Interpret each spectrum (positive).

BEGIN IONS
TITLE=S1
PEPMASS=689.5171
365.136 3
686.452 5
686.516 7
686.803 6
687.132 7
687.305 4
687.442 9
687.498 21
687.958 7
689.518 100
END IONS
Tentative composition C36H74NaO10+. Another ion of the same compound would help confirm this. Elutes at 362 s.

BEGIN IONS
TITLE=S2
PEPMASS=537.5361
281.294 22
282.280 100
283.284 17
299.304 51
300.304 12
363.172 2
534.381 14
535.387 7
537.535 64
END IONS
Fragment formulas: 299.304 C18H39N2O+, 282.280 C18H36NO+, 281.294 C18H37N2+. [M+H]+ of C34H68N2O2; a weak lead is N-[2-(hexadecanoylamino)ethyl]hexadecanamide, CCCCCCCCCCCCCCCC(=O)NCCNC(=O)CCCCCCCCCCCCCCC or something close to it. Class: Fatty Acyls. Elutes at 362 s.
Ranked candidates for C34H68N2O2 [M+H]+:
N-[2-(hexadecanoylamino)ethyl]hexadecanamide, CCCCCCCCCCCCCCCC(=O)NCCNC(=O)CCCCCCCCCCCCCCC 65%
not listed 35%

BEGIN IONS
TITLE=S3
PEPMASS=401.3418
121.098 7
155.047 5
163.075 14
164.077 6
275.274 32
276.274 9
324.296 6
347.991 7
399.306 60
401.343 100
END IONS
Tentative composition C27H45O2+. A better scan would help confirm this. Elutes at 363 s.

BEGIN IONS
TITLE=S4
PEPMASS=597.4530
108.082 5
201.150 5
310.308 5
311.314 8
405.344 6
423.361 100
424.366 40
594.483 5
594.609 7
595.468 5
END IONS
Ion C38H61O5+, likely [M+H]+ of C38H60O5; structure open. A better scan would help confirm this. Elutes at 365 s.
Ranked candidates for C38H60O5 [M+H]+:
C=C(C)C1CCC2(C=O)CCC3(C)C(CCC4C5(C)CCC(OC(=O)CC(C)(C)CC(=O)OC)C(C)(C)C5CCC43C)C12 15%
C=C(C)C1CCC2(CC=O)CCC3(C)C(CCC4C5(C)CCC(OC(=O)CC(C)(C)CC(=O)O)C(C)(C)C5CCC43C)C12 3%
not listed 82%

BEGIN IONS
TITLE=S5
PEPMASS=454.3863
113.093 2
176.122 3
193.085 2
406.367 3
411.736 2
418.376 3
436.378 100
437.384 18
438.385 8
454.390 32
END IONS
Tentative composition C27H52NO4+. A better scan would help confirm this. Elutes at 366 s.

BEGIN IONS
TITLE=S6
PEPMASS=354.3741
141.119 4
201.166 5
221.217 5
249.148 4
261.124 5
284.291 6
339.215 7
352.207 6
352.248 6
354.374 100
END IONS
Tentative composition C23H48NO+. A better scan would help confirm this. Elutes at 370 s.

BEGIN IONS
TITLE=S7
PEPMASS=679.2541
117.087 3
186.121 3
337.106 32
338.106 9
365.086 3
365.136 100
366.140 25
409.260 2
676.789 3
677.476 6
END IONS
Unknown. Elutes at 370 s.

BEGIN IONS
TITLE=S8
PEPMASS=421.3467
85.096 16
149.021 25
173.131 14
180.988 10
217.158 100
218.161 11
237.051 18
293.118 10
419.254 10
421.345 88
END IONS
Tentative composition C30H45O+. Elutes at 371 s.

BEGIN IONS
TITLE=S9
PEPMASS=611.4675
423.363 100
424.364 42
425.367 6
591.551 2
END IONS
Ion C39H63O5+, likely [M+H]+ of C39H62O5; structure open. Class: Prenol lipids. A better scan would help confirm this. Elutes at 374 s.

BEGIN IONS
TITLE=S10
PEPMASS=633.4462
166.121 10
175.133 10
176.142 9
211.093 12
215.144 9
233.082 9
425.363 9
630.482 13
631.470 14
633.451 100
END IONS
Tentative composition C39H62NaO5+. Another ion of the same compound would help confirm this. Elutes at 374 s.

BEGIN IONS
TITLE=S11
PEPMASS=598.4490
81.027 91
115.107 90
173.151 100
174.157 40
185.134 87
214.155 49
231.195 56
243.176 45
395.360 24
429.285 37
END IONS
Tentative composition C30H64NO10+. A better scan would help confirm this. Elutes at 378 s.

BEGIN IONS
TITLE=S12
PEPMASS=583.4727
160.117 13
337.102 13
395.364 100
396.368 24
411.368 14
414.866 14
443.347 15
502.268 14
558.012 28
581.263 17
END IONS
Tentative composition C38H63O4+. A better scan would help confirm this. Elutes at 379 s.

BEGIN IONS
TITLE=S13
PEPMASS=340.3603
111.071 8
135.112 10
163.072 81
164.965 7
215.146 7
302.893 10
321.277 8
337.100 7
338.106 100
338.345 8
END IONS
Tentative composition C22H46NO+. A better scan would help confirm this. Some main peaks are unassigned, so the spectrum may be mixed. Elutes at 380 s.

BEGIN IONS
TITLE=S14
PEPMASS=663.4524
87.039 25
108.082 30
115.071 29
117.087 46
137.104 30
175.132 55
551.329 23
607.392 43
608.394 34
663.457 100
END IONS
Composition C42H64O4P+; not identified further. A better scan would help confirm this. Elutes at 381 s.

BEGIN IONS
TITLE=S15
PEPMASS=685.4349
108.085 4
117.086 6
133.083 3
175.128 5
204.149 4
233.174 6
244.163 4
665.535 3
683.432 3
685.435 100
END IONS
Composition C42H63NaO4P+; not identified further. Another ion of the same compound would help confirm this. Elutes at 382 s.

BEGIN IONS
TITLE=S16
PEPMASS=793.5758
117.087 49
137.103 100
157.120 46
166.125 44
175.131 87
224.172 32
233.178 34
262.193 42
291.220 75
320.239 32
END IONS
Tentative composition C46H82O8P+. Another ion of the same compound would help confirm this. Elutes at 383 s.

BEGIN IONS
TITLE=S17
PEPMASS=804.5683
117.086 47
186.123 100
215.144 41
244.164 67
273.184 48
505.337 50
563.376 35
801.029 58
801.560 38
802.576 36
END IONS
Tentative composition C45H79N3O7P+. Another ion of the same compound would help confirm this. Elutes at 383 s.

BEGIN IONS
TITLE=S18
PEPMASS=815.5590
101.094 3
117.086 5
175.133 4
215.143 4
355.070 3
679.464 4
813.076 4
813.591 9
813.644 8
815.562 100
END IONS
Tentative composition C46H81NaO8P+. Another ion of the same compound would help confirm this. Elutes at 384 s.

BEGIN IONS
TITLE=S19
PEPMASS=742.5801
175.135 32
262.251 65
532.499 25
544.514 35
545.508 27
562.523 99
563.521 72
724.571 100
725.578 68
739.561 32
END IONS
Fragments: 724.571 C42H78NO8+, 563.521 C40H67O+, 262.251 C18H32N+. Likely the lipid HexCer 36:2;O3 (C42H79NO9, [M+H]+). Elutes at 389 s.

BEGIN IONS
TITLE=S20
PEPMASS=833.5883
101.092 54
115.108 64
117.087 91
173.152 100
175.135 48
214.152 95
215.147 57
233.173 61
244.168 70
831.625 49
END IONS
Tentatively the lipid PC 40:7 (C48H82NO8P, [M+H]+). What was isolated is the M+1 isotope of that ion. Elutes at 392 s.

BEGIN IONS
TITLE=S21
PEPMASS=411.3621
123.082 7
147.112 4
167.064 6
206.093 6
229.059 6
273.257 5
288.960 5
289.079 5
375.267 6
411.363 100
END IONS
Tentative composition C29H47O+. A better scan would help confirm this. Elutes at 396 s.

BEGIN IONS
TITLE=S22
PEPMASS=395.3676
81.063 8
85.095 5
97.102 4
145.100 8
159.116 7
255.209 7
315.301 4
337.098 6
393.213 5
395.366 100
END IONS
Tentative composition C29H47+. A better scan would help confirm this. Elutes at 402 s.

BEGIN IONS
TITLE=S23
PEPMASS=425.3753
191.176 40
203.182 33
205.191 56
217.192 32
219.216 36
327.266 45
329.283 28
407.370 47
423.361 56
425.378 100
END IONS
Tentative composition C30H49O+. Elutes at 405 s.

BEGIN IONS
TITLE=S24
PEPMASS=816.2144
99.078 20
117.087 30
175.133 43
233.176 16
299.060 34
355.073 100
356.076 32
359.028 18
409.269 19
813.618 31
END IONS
Likely siloxane background ion. A better scan would help confirm this. Elutes at 411 s.

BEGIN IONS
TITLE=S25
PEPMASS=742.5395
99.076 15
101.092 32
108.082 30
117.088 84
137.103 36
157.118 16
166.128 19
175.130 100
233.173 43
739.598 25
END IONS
Small ions: 108.082 C7H10N+. Elutes at 412 s.

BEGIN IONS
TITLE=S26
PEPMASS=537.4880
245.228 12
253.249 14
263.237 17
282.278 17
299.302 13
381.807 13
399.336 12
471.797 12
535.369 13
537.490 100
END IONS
Tentative composition C34H65O4+. Another ion of the same compound would help confirm this. Elutes at 413 s.

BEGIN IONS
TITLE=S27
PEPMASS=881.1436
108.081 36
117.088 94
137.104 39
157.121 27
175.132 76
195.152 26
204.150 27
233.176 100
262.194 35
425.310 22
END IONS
Small ions: 108.081 C7H10N+. Elutes at 416 s.

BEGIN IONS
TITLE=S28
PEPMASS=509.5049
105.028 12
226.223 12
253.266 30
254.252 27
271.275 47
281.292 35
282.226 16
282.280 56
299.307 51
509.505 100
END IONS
Composition C32H65N2O2+; not identified further. A better scan would help confirm this. Elutes at 422 s.

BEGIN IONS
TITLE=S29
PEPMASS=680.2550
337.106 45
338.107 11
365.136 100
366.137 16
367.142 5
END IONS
Ranked ion formulas (unconfirmed): C32H42NO15+ 0.28. Elutes at 426 s.

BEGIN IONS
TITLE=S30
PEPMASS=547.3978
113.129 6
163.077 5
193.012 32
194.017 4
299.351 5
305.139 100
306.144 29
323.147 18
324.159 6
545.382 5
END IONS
Peaks explained: 305.139 C17H21O5+, 193.012 C9H5O5+. Ion C33H55O6+, likely [M+H]+ of C33H54O6; structure open. Class: Benzene and substituted derivatives. Elutes at 431 s.
Ranked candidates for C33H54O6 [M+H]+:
Tris(2-ethylhexyl)trimellitate, CCCCC(CC)COC(=O)c1ccc(C(=O)OCC(CC)CCCC)c(C(=O)OCC(CC)CCCC)c1 30%
trioctyl benzene-1,2,4-tricarboxylate, CCCCCCCCOC(=O)c1ccc(C(=O)OCCCCCCCC)c(C(=O)OCCCCCCCC)c1 14%
tris(6-methylheptyl) benzene-1,2,4-tricarboxylate, CC(C)CCCCCOC(=O)c1ccc(C(=O)OCCCCCC(C)C)c(C(=O)OCCCCCC(C)C)c1 9%
trioctan-2-yl benzene-1,2,4-tricarboxylate, CCCCCCC(C)OC(=O)c1ccc(C(=O)OC(C)CCCCCC)c(C(=O)OC(C)CCCCCC)c1 4%
not listed 43%

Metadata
Species: Homo sapiens
Acquired on: maXis
Material: skin
Clinical group: healthy
Data set: DrugMetabolism
